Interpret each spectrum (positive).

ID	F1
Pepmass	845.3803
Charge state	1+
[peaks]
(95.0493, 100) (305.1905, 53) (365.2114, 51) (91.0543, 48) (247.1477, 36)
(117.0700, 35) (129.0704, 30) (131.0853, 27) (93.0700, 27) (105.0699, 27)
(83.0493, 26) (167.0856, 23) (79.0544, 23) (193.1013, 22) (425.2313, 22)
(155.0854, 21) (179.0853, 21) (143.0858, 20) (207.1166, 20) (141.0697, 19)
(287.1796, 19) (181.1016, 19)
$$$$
Small ions: 155.0854 C12H11+, 143.0858 C11H11+, 141.0697 C11H9+, 131.0853 C10H11+, 129.0704 C10H9+, 117.0700 C9H9+, 105.0699 C8H9+, 95.0493 C6H7O+, 93.0700 C7H9+, 91.0543 C7H7+, 83.0493 C5H7O+, 79.0544 C6H7+. No confident formula. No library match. Elutes at 282 s.

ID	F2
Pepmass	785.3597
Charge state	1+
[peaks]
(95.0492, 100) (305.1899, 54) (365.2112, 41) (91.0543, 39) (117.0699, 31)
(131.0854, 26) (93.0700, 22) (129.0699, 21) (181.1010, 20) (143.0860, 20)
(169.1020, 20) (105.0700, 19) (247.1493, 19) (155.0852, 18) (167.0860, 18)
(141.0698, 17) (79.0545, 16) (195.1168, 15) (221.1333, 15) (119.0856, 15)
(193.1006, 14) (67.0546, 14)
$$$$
Small ions: 167.0860 C13H11+, 155.0852 C12H11+, 143.0860 C11H11+, 141.0698 C11H9+, 131.0854 C10H11+, 129.0699 C10H9+, 119.0856 C9H11+, 117.0699 C9H9+, 105.0700 C8H9+, 95.0492 C6H7O+, 93.0700 C7H9+, 91.0543 C7H7+, 79.0545 C6H7+, 67.0546 C5H7+. No confident formula. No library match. Elutes at 282 s.

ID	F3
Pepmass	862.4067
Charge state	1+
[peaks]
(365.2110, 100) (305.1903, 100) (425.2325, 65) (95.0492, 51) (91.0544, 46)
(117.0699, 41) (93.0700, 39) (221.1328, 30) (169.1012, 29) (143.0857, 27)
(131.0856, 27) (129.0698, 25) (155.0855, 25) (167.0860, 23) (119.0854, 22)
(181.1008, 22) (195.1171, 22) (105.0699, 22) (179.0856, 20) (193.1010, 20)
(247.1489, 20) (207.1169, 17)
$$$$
Small ions: 169.1012 C13H13+, 167.0860 C13H11+, 155.0855 C12H11+, 143.0857 C11H11+, 131.0856 C10H11+, 129.0698 C10H9+, 119.0854 C9H11+, 117.0699 C9H9+, 105.0699 C8H9+, 95.0492 C6H7O+, 93.0700 C7H9+, 91.0544 C7H7+. No confident formula. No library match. Elutes at 283 s.

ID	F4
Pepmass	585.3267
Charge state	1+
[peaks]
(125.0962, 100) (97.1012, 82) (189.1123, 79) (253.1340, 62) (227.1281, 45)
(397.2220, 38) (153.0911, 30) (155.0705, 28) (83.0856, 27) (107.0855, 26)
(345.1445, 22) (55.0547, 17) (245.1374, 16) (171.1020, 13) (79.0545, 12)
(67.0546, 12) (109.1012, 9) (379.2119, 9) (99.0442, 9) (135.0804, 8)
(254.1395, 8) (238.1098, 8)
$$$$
Best ion formula, uncertain: C30H49O11+. Elutes at 283 s.
Peaks: 55.0547 = C4H7+; 67.0546 = C5H7+; 79.0545 = C6H7+; 83.0856 = C6H11+; 97.1012 = C7H13+; 99.0442 = C5H7O2+; 107.0855 = C8H11+; 109.1012 = C8H13+; 125.0962 = C8H13O+; 135.0804 = C9H11O+; 153.0911 = C9H13O2+; 155.0705 = C8H11O3+; 171.1020 = C9H15O3+; 189.1123 = C9H17O4+; 227.1281 = C12H19O4+; 379.2119 = C21H31O6+; 397.2220 = C21H33O7+ loss of C9H16O4

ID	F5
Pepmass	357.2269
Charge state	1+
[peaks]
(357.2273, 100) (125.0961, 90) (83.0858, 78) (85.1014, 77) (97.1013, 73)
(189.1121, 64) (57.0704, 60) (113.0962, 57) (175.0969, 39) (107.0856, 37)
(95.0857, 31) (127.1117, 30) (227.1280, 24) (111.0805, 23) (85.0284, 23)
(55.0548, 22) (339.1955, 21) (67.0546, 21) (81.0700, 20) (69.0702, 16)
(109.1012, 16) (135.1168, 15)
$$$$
Formula candidates: C19H33O6+ (96% of fragment height). If right, neutral C19H32O6, [M+H]+. Under C19H33O6+: fragment formulas: 227.1280 C12H19O4+, 189.1121 C9H17O4+, 175.0969 C8H15O4+, 135.1168 C10H15+, 127.1117 C8H15O+, 125.0961 C8H13O+, 113.0962 C7H13O+, 111.0805 C7H11O+, 109.1012 C8H13+, 107.0856 C8H11+, 97.1013 C7H13+, 95.0857 C7H11+, 85.1014 C6H13+, 85.0284 C4H5O2+, 83.0858 C6H11+, 81.0700 C6H9+, 69.0702 C5H9+, 67.0546 C5H7+, 57.0704 C4H9+, 55.0548 C4H7+. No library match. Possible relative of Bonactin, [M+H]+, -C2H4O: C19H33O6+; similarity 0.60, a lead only. Elutes at 284 s.

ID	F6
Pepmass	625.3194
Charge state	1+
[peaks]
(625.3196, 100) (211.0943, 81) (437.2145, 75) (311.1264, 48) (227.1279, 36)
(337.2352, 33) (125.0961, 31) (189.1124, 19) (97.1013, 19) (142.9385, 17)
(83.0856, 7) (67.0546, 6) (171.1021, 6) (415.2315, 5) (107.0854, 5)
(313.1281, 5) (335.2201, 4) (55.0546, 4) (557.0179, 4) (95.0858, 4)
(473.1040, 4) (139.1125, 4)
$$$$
Best ion formula, uncertain: C30H50NaO12+. Elutes at 284 s.
Peaks: 55.0546 = C4H7+; 67.0546 = C5H7+; 83.0856 = C6H11+; 95.0858 = C7H11+; 97.1013 = C7H13+; 107.0854 = C8H11+; 125.0961 = C8H13O+; 139.1125 = C9H15O+; 171.1021 = C9H15O3+; 189.1124 = C9H17O4+; 211.0943 = C9H16NaO4+; 227.1279 = C12H19O4+; 335.2201 = C18H32NaO4+; 337.2352 = C18H34NaO4+; 415.2315 = C19H36NaO8+; 437.2145 = C21H34NaO8+ loss of C9H16O4; 625.3196 = precursor

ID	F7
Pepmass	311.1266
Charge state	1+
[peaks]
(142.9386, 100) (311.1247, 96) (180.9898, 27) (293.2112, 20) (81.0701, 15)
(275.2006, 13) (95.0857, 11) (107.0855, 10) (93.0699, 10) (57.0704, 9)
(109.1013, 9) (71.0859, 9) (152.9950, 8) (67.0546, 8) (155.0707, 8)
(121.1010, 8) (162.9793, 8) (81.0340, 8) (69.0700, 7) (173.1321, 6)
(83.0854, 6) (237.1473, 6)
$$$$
Small ions: 173.1321 C13H17+, 155.0707 C8H11O3+, 121.1010 C9H13+, 109.1013 C8H13+, 107.0855 C8H11+, 95.0857 C7H11+, 93.0699 C7H9+, 83.0854 C6H11+, 81.0701 C6H9+, 81.0340 C5H5O+, 71.0859 C5H11+, 69.0700 C5H9+, 67.0546 C5H7+, 57.0704 C4H9+. No confident formula. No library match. Elutes at 285 s.

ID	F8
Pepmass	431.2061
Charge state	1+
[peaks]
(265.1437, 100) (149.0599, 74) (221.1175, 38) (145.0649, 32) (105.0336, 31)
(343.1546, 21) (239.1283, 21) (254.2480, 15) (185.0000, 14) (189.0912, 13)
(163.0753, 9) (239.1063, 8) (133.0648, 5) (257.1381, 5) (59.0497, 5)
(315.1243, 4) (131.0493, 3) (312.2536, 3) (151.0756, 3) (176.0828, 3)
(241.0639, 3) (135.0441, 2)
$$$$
Formula candidates: C24H31O7+ (83% of fragment height). If right, neutral C24H30O7, [M+H]+. Under C24H31O7+: fragment formulas: 343.1546 C20H23O5+, 265.1437 C15H21O4+, 257.1381 C13H21O5+, 239.1283 C13H19O4+, 239.1063 C16H15O2+, 221.1175 C13H17O3+, 189.0912 C12H13O2+, 163.0753 C10H11O2+, 149.0599 C9H9O2+, 145.0649 C10H9O+, 133.0648 C9H9O+, 105.0336 C7H5O+, 59.0497 C3H7O+. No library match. Elutes at 285 s.

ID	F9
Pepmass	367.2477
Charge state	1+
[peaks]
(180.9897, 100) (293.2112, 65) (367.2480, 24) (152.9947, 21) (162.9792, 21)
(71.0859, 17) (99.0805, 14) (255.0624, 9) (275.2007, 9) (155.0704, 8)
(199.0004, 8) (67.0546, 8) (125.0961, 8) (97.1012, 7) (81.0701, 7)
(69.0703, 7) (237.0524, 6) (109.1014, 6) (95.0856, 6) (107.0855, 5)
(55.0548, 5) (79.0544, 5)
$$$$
Best ion formula, uncertain: C21H35O5+. A better scan would help confirm this. Much of the strong signal is not assigned to this ion. Elutes at 286 s.

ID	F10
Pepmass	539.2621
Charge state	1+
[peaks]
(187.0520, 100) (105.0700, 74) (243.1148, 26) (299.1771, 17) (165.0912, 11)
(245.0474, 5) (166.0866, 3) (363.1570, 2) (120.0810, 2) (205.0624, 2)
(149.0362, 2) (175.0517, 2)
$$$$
Small ions: 165.0912 C10H13O2+, 105.0700 C8H9+. No confident formula. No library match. Elutes at 286 s.

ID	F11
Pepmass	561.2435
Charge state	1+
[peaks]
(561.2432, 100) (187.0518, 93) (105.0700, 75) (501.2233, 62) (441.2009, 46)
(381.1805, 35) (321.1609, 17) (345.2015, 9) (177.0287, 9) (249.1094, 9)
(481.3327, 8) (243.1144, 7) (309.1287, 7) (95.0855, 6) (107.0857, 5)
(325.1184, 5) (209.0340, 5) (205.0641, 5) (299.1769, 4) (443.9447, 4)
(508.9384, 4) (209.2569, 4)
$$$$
Precursor loses C2H4O2 to 501.2233, C6H12O6 to 381.1805. Small ions: 107.0857 C8H11+, 105.0700 C8H9+, 95.0855 C7H11+. No confident formula. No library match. Elutes at 287 s.

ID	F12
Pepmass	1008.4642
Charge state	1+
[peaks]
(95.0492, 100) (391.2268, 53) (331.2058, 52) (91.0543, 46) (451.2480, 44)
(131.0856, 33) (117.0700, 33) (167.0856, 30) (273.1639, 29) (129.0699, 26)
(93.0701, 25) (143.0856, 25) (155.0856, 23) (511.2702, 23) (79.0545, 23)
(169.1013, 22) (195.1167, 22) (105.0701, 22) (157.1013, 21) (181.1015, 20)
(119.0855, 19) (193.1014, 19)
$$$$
Small ions: 169.1013 C13H13+, 157.1013 C12H13+, 155.0856 C12H11+, 143.0856 C11H11+, 131.0856 C10H11+, 129.0699 C10H9+, 119.0855 C9H11+, 117.0700 C9H9+, 105.0701 C8H9+, 95.0492 C6H7O+, 93.0701 C7H9+, 91.0543 C7H7+, 79.0545 C6H7+. No confident formula. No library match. Elutes at 287 s.

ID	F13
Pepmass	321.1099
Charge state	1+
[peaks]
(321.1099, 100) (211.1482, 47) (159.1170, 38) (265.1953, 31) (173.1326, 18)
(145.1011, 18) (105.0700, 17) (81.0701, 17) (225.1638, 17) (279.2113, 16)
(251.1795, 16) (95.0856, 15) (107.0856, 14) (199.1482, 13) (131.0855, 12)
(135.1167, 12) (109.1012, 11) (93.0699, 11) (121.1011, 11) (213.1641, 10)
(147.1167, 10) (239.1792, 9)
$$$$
Best ion formula, uncertain: C15H22KO5+. A better scan would help confirm this. Elutes at 288 s.
Peaks: 81.0701 = C6H9+; 93.0699 = C7H9+; 95.0856 = C7H11+; 105.0700 = C8H9+; 107.0856 = C8H11+; 109.1012 = C8H13+; 121.1011 = C9H13+; 131.0855 = C10H11+ loss of C5H11KO5; 135.1167 = C10H15+ loss of C5H7KO5; 145.1011 = C11H13+ loss of C4H9KO5; 147.1167 = C11H15+ loss of C4H7KO5; 159.1170 = C12H15+ loss of C3H7KO5; 173.1326 = C13H17+ loss of C2H5KO5; 321.1099 = precursor

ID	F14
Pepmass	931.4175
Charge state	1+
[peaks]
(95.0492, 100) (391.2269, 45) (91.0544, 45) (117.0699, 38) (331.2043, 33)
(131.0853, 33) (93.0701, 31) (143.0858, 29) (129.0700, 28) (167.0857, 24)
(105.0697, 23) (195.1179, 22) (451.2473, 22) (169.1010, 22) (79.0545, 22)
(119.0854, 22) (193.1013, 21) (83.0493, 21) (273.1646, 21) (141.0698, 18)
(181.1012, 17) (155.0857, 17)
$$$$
Small ions: 169.1010 C13H13+, 155.0857 C12H11+, 143.0858 C11H11+, 141.0698 C11H9+, 131.0853 C10H11+, 129.0700 C10H9+, 119.0854 C9H11+, 117.0699 C9H9+, 105.0697 C8H9+, 95.0492 C6H7O+, 93.0701 C7H9+, 91.0544 C7H7+, 83.0493 C5H7O+, 79.0545 C6H7+. No confident formula. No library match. Elutes at 288 s.

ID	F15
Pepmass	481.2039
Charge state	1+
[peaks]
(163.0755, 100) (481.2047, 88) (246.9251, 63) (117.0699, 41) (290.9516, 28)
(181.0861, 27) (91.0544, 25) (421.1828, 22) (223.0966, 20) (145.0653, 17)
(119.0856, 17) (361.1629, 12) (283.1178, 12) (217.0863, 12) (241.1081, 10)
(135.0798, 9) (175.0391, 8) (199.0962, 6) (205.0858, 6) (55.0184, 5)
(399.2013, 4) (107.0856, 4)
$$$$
Best ion formula, uncertain: C22H34NaO10+. This spectrum alone may not be enough to confirm it. Elutes at 290 s.
Peaks: 55.0184 = C3H3O+; 91.0544 = C7H7+; 107.0856 = C8H11+; 117.0699 = C9H9+; 119.0856 = C9H11+; 135.0798 = C9H11O+; 145.0653 = C10H9O+; 163.0755 = C10H11O2+; 175.0391 = C10H7O3+; 181.0861 = C10H13O3+; 199.0962 = C10H15O4+; 205.0858 = C12H13O3+; 217.0863 = C13H13O3+; 223.0966 = C12H15O4+; 241.1081 = C12H17O5+; 283.1178 = C14H19O6+ loss of C8H15NaO4; 361.1629 = C18H26NaO6+ loss of C4H8O4; 399.2013 = C20H31O8+ loss of C2H3NaO2; 421.1828 = C20H30NaO8+ loss of C2H4O2; 481.2047 = precursor

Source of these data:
Source: Homo sapiens
Mass spectrometer: Q Exactive
Sample: extract: ethanol-water (9:1); method: C18 reverse phase, positive ESI, Q Exactive; treatment: bacteriophage therapy with antibiotics; time: day 34; clinical group: Staphylococcus aureus device infection; material: feces swab
Title: Bacteriophage
Keywords: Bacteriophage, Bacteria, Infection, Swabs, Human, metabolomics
